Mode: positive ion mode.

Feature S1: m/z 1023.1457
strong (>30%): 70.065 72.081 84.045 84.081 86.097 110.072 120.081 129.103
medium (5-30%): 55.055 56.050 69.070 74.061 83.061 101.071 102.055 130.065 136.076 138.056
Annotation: By mass alone: 138.056 C7H8NO2+, 136.076 C8H10NO+, 130.065 C9H8N+, 129.103 C6H13N2O+, 120.081 C8H10N+, 102.055 C4H8NO2+, 101.071 C4H9N2O+, 86.097 C5H12N+, 84.081 C5H10N+, 84.045 C4H6NO+, 83.061 C4H7N2+, 74.061 C3H8NO+, 72.081 C4H10N+, 70.065 C4H8N+, 69.070 C5H9+, 56.050 C3H6N+, 55.055 C4H7+. Often a marker: 136.076 (tyrosine immonium), 120.081 (phenylalanine immonium), 86.097 (leucine or isoleucine immonium); isomers are possible. Elutes at 5.3 min.

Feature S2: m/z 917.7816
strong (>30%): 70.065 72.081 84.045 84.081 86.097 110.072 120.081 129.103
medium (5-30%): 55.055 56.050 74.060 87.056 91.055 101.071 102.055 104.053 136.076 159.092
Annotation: By mass alone: 159.092 C10H11N2+, 129.103 C6H13N2O+, 120.081 C8H10N+, 110.072 C5H8N3+, 102.055 C4H8NO2+, 101.071 C4H9N2O+, 91.055 C7H7+, 87.056 C3H7N2O+, 86.097 C5H12N+, 84.081 C5H10N+, 84.045 C4H6NO+, 74.060 C3H8NO+, 72.081 C4H10N+, 70.065 C4H8N+, 56.050 C3H6N+, 55.055 C4H7+. Often a marker: 120.081 (phenylalanine immonium), 110.072 (histidine immonium), 86.097 (leucine or isoleucine immonium); isomers are possible. Elutes at 5.3 min.

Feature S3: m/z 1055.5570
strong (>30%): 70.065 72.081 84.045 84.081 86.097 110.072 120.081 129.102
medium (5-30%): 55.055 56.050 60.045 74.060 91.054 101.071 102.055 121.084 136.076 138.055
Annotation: By mass alone: 138.055 C7H8NO2+, 136.076 C8H10NO+, 120.081 C8H10N+, 102.055 C4H8NO2+, 101.071 C4H9N2O+, 91.054 C7H7+, 86.097 C5H12N+, 84.081 C5H10N+, 84.045 C4H6NO+, 74.060 C3H8NO+, 72.081 C4H10N+, 70.065 C4H8N+, 60.045 C2H6NO+, 56.050 C3H6N+, 55.055 C4H7+. Often a marker: 136.076 (tyrosine immonium), 120.081 (phenylalanine immonium), 86.097 (leucine or isoleucine immonium); isomers are possible. Elutes at 5.3 min.

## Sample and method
MS platform: Q Exactive
Sample metadata: run type: blank
Project: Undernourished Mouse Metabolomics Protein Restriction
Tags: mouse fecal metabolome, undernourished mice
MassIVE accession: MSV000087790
